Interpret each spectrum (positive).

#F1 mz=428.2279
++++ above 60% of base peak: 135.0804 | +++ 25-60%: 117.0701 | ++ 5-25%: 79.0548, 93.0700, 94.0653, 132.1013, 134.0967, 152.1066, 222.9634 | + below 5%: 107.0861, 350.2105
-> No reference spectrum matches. No confident formula. Fragments with one fitting formula: 135.0804 C9H11O+, 134.0967 C9H12N+, 117.0701 C9H9+, 94.0653 C6H8N+, 93.0700 C7H9+, 79.0548 C6H7+. Observed at 182 s.

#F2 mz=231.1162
++++ above 60% of base peak: 83.0496 [C5H7O+ (loss of C5H12N2OS)] | +++ 25-60%: 154.0862 [C8H12NO2+ (loss of C2H7NS)] | ++ 5-25%: 55.0550 [C4H7+ (loss of C6H12N2O2S)], 112.0758 [C6H10NO+ (loss of C4H9NOS)], 119.0858 [C9H11+ (loss of CH8N2O2S)], 157.0848, 185.0789, 213.0736, 220.1648, 231.1156 [C10H19N2O2S+ precursor] | + below 5%: 91.0545, 106.9994, 114.0373, 119.0497, 129.0693, 132.0476 [C5H10NOS+ (loss of C5H9NO)], 149.0743, 156.0806, 175.1473, 185.0609, 185.1323
-> Ion C10H19N2O2S+, likely [M+H]+ of C10H18N2O2S; structure open. Class: Carboxylic acids and derivatives. (p = 0.85). Observed at 188 s.

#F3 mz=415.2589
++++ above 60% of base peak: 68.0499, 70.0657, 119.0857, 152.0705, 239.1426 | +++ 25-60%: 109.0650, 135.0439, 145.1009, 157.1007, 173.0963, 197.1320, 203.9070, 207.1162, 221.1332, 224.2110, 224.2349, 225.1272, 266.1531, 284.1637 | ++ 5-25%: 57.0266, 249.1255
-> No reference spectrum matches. No confident formula. Fragments with one fitting formula: 145.1009 C11H13+, 119.0857 C9H11+, 109.0650 C7H9O+, 70.0657 C4H8N+, 68.0499 C4H6N+. Observed at 199 s.

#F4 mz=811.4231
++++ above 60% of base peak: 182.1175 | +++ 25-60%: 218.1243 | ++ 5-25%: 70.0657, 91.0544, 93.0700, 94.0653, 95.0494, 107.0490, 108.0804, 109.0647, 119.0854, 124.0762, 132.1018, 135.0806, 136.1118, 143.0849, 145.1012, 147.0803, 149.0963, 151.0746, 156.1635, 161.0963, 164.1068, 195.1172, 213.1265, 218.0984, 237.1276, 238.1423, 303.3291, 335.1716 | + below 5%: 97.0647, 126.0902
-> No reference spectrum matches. No confident formula. Fragments with one fitting formula: 149.0963 C10H13O+, 145.1012 C11H13+, 136.1118 C9H14N+, 135.0806 C9H11O+, 132.1018 C6H14NO2+, 124.0762 C7H10NO+, 119.0854 C9H11+, 109.0647 C7H9O+, 108.0804 C7H10N+, 107.0490 C7H7O+, 95.0494 C6H7O+, 94.0653 C6H8N+, 93.0700 C7H9+, 91.0544 C7H7+, 70.0657 C4H8N+. Observed at 205 s.

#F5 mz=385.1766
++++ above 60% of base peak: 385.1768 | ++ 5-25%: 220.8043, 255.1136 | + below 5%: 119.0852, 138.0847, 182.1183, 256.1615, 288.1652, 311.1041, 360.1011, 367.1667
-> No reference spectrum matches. No confident formula. Losses from the precursor: H2O to 367.1667. Fragments with one fitting formula: 119.0852 C9H11+. Observed at 207 s.

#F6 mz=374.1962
++++ above 60% of base peak: 182.1175 [C10H16NO2+ (loss of C11H12O3)] | +++ 25-60%: 136.1124 [C9H14N+], 218.7531 | ++ 5-25%: 52.0729, 74.0970 [C4H12N+], 93.0700 [C7H9+], 94.0655 [C6H8N+], 95.0496 [C6H7O+], 108.0808 [C7H10N+], 109.0651 [C7H9O+], 109.0887, 114.0552 [C5H8NO2+], 119.0857 [C9H11+], 147.0803 [C10H11O+], 151.0753 [C9H11O2+], 157.8150, 164.1071 [C10H14NO+], 165.0917 [C10H13O2+], 218.7797, 220.1309, 233.1292, 236.0426, 272.1302, 303.3276
-> Best ion formula, uncertain: C21H28NO5+. (p = 0.84). Observed at 210 s.
Possible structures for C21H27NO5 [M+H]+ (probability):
0.13 Cc1cc2c(cc1C)C(C(=O)N1CCC(C3OCCC3C(=O)O)CC1)CO2
0.11 CCn1c(C)cc(C(=O)COC(=O)CCCOc2ccc(OC)cc2)c1C
0.10 CCn1c(C)cc(C(=O)COC(=O)CCc2cccc(OC)c2OC)c1C
0.08 Cc1cc2c(cc1C)OC(C(=O)N1CCC(C3OCCC3C(=O)O)CC1)C2
0.06 COc1ccc(CCNC(=O)CCc2ccc(OC)c(OC)c2)cc1OC
0.52 not listed

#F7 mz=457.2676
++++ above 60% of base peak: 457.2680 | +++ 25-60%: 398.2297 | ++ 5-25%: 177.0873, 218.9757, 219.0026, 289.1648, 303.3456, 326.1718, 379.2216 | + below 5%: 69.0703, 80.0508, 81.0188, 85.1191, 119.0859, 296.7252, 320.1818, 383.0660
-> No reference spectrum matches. No confident formula. Losses from the precursor: C6H6 to 379.2216. Fragments with one fitting formula: 119.0859 C9H11+, 69.0703 C5H9+. Observed at 216 s.

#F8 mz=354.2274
++++ above 60% of base peak: 70.0658, 121.0649 [C8H9O+] | +++ 25-60%: 88.0763, 187.1120 [C13H15O+ (loss of C6H17NO4)], 202.1437 [C10H20NO3+ (loss of C9H12O2)] | ++ 5-25%: 56.0502, 67.0551 [C5H7+], 69.0705 [C5H9+], 71.0498 [C4H7O+], 84.0814, 91.0549 [C7H7+], 93.0704 [C7H9+], 95.0497 [C6H7O+], 96.0813, 97.0653 [C6H9O+], 105.0704 [C8H9+], 107.0862 [C8H11+], 114.0916, 119.0861 [C9H11+], 131.0854 [C10H11+], 132.1021, 133.0652 [C9H9O+], 133.1008 [C10H13+], 135.0806 [C9H11O+], 144.0810, 145.0648 [C10H9O+], 159.0800 [C11H11O+ (loss of C8H21NO4)], 159.1168 [C12H15+ (loss of C7H17NO5)], 161.1324 [C12H17+ (loss of C7H15NO5)], 169.0764, 184.1332 [C10H18NO2+ (loss of C9H14O3)], 198.8591, 204.1380 [C13H18NO+ (loss of C6H14O4)], 258.2267, 302.3506, 318.2085
-> Best ion formula, uncertain: C19H32NO5+. (p = 0.87). Observed at 223 s.

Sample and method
The study covers: Botrytis cinerea, Bacillus subtilis
Instrument: Q Exactive HF
Study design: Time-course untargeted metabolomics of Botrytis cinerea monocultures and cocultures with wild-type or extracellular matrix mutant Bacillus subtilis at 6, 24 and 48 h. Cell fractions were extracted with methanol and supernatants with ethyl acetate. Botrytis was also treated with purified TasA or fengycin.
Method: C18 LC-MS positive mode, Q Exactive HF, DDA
Dataset: Botrytis-Bacillus - Interaction
